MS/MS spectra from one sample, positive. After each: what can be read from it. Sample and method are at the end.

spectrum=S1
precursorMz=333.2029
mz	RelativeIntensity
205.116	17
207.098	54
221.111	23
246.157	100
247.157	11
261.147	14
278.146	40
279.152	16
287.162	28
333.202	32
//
Ion formula probably C18H30NaO4+. It comes off at 4.6 min.

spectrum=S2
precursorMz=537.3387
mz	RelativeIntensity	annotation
153.050	6
193.084	9	C9H14NaO3+
238.198	4
323.145	65	C15H24NaO6+
324.150	22
325.155	6
537.339	100	precursor
//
Tentatively CC(C)(C)CC(C)(C)c1ccc(OCCOCCOCCOCCOCCOCCOCCO)cc1 (C28H50O8, [M+Na]+). A better scan would help confirm this. (p = 0.62). It comes off at 5.7 min.
Chance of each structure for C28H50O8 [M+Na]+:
- CC(C)(C)CC(C)(C)c1ccc(OCCOCCOCCOCCOCCOCCOCCO)cc1: 62%
- not listed: 38%

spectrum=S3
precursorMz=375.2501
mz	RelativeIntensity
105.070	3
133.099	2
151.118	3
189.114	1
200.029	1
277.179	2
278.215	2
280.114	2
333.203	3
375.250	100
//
Ion formula probably C21H36NaO4+. It comes off at 6.2 min.

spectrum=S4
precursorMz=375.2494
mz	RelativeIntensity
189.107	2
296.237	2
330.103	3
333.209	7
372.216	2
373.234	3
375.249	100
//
Ion formula probably C21H36NaO4+. A better scan would help confirm this. It comes off at 6.2 min.

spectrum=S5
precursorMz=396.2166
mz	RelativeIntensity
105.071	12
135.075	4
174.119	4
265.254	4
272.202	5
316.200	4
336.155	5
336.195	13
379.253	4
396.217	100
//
Neutral losses: C2H4O2 to 336.195. It comes off at 6.3 min.

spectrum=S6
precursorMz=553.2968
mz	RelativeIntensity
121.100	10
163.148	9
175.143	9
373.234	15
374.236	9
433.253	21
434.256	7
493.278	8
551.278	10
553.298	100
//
Neutral losses: C6H12O6 to 373.234. Small ions: 163.148 C12H19+, 121.100 C9H13+. It comes off at 6.4 min.

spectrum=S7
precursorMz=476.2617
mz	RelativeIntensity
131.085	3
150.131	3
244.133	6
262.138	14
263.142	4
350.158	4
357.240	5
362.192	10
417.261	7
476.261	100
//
Small ions: 131.085 C10H11+. It comes off at 6.5 min.

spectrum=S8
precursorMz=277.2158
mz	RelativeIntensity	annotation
105.069	14	C8H9+ (loss of C10H20O2)
107.086	13	C8H11+ (loss of C10H18O2)
109.102	20	C8H13+ (loss of C10H16O2)
121.102	12
133.100	12	C10H13+ (loss of C8H16O2)
135.117	22	C10H15+ (loss of C8H14O2)
147.118	11
149.132	15	C11H17+ (loss of C7H12O2)
163.149	11
277.215	100	precursor
//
Composition C18H29O2+; not identified further. Likely class: Fatty Acyls. A better scan would help confirm this. (p = 0.98). It comes off at 6.6 min.

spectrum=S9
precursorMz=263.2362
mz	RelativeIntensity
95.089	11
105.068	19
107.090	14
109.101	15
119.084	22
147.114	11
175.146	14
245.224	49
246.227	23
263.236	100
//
Composition C18H31O+; not identified further. It comes off at 7.1 min.

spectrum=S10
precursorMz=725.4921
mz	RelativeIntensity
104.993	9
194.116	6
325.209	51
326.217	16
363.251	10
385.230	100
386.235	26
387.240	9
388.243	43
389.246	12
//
Formula candidates: C39H69N2O10+, score 0.09. It comes off at 7.1 min.

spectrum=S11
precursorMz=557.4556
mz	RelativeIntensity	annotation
95.085	17	C7H11+
109.102	32	C8H13+
123.116	16	C9H15+
137.132	19	C10H17+
145.100	12	C11H13+
173.130	12
261.220	16	C18H29O+
279.230	100	C18H31O2+
280.233	28
557.452	29	precursor
//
Tentatively the lipid FA 18:3 (C18H30O2, [2M+H]+). Another ion of the same compound would help confirm this. (p = 0.59). It comes off at 7.2 min.

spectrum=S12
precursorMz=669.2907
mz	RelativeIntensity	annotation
363.254	18
491.201	23
549.210	59	C32H29N4O5+ (loss of C5H12O3)
577.205	24	C35H31NO7+•
591.258	39	C35H35N4O5+ (loss of C2H6O3)
592.262	35	C32H38N3O8+ (loss of C5H3N)
651.278	40	C37H39N4O7+ (loss of H2O)
652.277	38
667.313	27
669.290	100	precursor
//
Ion formula probably C37H41N4O8+. (p = 0.80). It comes off at 7.2 min.

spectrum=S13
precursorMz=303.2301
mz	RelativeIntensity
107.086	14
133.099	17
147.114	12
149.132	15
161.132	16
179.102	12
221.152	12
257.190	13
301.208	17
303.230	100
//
Ion formula probably C20H31O2+. It comes off at 7.2 min.

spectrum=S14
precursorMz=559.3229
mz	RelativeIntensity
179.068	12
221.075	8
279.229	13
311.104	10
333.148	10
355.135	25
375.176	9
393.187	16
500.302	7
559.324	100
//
Composition C30H48NaO8+; not identified further. It comes off at 7.3 min.

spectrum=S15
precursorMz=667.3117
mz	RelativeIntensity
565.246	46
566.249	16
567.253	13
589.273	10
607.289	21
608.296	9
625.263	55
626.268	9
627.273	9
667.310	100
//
Neutral losses: C3H6 to 625.263, C2H4O2 to 607.289. It comes off at 7.6 min.

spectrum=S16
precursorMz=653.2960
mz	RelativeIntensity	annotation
478.188	22	C30H26N2O4+•
551.229	60	C32H31N4O5+ (loss of C5H10O2)
552.235	23
593.273	28	C35H37N4O5+ (loss of C2H4O2)
594.230	12
594.272	16	C36H38N2O6+•
611.249	48	C34H35N4O7+ (loss of C3H6)
612.251	21
638.273	15	C36H38N4O7+•
653.295	100	precursor
//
Likely formula C37H40N4O7 ([M+H]+, ion C37H41N4O7+). A better scan would help confirm this. (p = 0.91). It comes off at 7.6 min.

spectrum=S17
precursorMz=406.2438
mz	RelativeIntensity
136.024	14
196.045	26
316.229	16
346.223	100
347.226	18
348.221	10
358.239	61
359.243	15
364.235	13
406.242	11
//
Neutral losses: CH4S to 358.239, C2H4O2 to 346.223. Formula candidates: C20H40NO3S2+, score 0.23. It comes off at 7.9 min.

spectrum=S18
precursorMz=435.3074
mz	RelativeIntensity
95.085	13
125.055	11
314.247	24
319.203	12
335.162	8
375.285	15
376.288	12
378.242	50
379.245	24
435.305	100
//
Neutral losses: C2H4O2 to 375.285. Small ions: 95.085 C7H11+. It comes off at 7.9 min.

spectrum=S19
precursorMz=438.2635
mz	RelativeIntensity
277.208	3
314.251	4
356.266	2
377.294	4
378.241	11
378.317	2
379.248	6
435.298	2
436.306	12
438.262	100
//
Ion formula probably C27H36NO4+. It comes off at 7.9 min.

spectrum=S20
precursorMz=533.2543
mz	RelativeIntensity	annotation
471.253	4	C32H31N4+ (loss of CH2O3)
486.201	3
487.248	4	C32H31N4O+ (loss of CH2O2)
500.221	10	C32H28N4O2+•
501.221	6
505.256	5	C32H33N4O2+ (loss of CO)
515.242	47	C33H31N4O2+ (loss of H2O)
516.246	20
517.250	4
533.254	100	precursor
//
Ion formula probably C33H33N4O3+. (p = 0.60). It comes off at 8.2 min.

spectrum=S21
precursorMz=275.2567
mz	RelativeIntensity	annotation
121.105	8
139.111	7	C9H15O+ (loss of C7H20O2)
159.137	7	C9H19O2+ (loss of C7H16O)
177.164	9	C13H21+ (loss of C3H14O3)
187.167	7
201.180	10
219.210	13
257.246	100	C16H33O2+ (loss of H2O)
258.247	18
275.257	66	precursor
//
Ion formula probably C16H35O3+. Another ion of the same compound would help confirm this. (p = 0.82). It comes off at 8.2 min.

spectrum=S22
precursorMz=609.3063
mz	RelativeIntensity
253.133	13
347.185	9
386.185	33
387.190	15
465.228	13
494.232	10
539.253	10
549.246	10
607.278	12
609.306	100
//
Formula candidates: C36H41N4O5+, score 0.10. It comes off at 8.2 min.

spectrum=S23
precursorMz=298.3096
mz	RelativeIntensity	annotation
102.090	2	C5H12NO+ (loss of C14H28)
144.138	1	C8H18NO+ (loss of C11H22)
158.153	2	C9H20NO+ (loss of C10H20)
228.231	20	C14H30NO+ (loss of C5H10)
229.234	4
239.237	2	C16H31O+ (loss of C3H9N)
257.246	9
258.248	2
275.256	4
298.310	100	precursor
//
[M+H]+ of C19H39NO; probably amylamine-C14:0, CCCCCCCCCCCCCC(=O)NCCCCC or a near isomer. (p = 0.75). It comes off at 8.2 min.
Chance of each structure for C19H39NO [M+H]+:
- amylamine-C14:0, CCCCCCCCCCCCCC(=O)NCCCCC: 4%
- CCCCCCCCCCCCCC(=O)NCC(C)CC (in silico): 3%
- 3-methylbutan-1-amine tetradecanoyl chloride, CCCCCCCCCCCCCC(=O)NCCC(C)C: 3%
- not listed: 90%

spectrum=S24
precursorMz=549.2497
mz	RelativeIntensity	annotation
448.226	10	C31H30NO2+ (loss of C2H3N3O2)
449.234	6
477.264	36	C31H33N4O+ (loss of C2O3)
478.264	15
493.224	7	C30H29N4O3+ (loss of C3H4O)
503.244	24	C32H31N4O2+ (loss of CH2O2)
504.249	14	C32H32N4O2+•
505.257	19	C32H33N4O2+ (loss of CO2)
506.265	7
549.250	100	precursor
//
Likely formula C33H32N4O4 ([M+H]+, ion C33H33N4O4+). (p = 0.79). It comes off at 8.3 min.
Chance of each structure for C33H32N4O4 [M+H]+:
- C=Cc1c(C)c2cc3nc4c5c6nc(cc7[nH]c(cc1[nH]2)c(C)c7CC)C(C)=C6C(=O)OC5(O)C(=O)CCC4C3C: 10%
- C=CC1=C(C)c2cc3[nH]c(c4c5[nH]c(cc6nc(cc1n2)C(C)=C6CC)c(C)c5C(=O)OC4=O)C(CCC=O)C3C (in silico): 9%
- not listed: 81%

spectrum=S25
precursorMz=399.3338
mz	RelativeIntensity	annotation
107.079	8
144.047	14
144.081	100	C10H10N+
145.083	10
147.084	9
161.106	10	C10H13N2+
379.327	12
382.310	14	C26H40NO+ (loss of NH3)
399.334	19	precursor
//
Tentatively N-Palmitoyltryptamine, CCCCCCCCCCCCCCCC(=O)NCCc1c[nH]c2ccccc12 or a related isomer (C26H42N2O, [M+H]+). (p = 0.51). It comes off at 8.6 min.
Chance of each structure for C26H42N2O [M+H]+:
- N-Palmitoyltryptamine, CCCCCCCCCCCCCCCC(=O)NCCc1c[nH]c2ccccc12: 51%
- not listed: 49%

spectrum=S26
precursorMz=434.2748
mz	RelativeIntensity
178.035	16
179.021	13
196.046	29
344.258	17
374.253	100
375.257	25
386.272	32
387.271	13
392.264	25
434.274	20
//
Neutral losses: C2H2O to 392.264, CH4S to 386.272, C2H4O2 to 374.253. It comes off at 8.8 min.

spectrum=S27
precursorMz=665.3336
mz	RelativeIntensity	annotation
533.254	8
561.249	32	C34H33N4O4+ (loss of C5H12O2)
562.253	11
563.264	10	C34H35N4O4+ (loss of C5H10O2)
573.250	8	C37H35NO5+•
575.301	35	C36H39N4O3+ (loss of C3H6O3)
603.296	26	C37H39N4O4+ (loss of C2H6O2)
604.298	15
605.307	12	C37H41N4O4+ (loss of C2H4O2)
665.334	100	precursor
//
Likely formula C39H44N4O6 ([M+H]+, ion C39H45N4O6+). Likely class: Tetrapyrroles and derivatives. (p = 0.77). It comes off at 8.8 min.

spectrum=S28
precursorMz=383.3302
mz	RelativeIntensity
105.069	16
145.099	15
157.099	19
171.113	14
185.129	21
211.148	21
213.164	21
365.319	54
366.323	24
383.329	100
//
Composition C27H43O+; not identified further. It comes off at 8.8 min.

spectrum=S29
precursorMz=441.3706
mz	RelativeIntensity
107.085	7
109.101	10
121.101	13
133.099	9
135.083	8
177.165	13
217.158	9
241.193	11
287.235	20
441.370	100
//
Likely formula C30H48O2 ([M+H]+, ion C30H49O2+). It comes off at 8.9 min.

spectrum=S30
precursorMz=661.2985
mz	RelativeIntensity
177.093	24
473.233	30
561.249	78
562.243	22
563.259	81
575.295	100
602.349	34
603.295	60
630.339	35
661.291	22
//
Neutral losses: C3H2O3 to 575.295. It comes off at 8.9 min.

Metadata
Species: Alcyonacea (coral)
MS platform: maXis 4G
Study design: Extracts of coral samples and some cyanobacterial collections were profiled by LC-MS/MS for a GNPS molecular networking survey.
Preparation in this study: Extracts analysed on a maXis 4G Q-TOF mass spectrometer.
Method: maXis 4G, LC-MS/MS
Material: coral extract
Dataset: SIO coral
Accession: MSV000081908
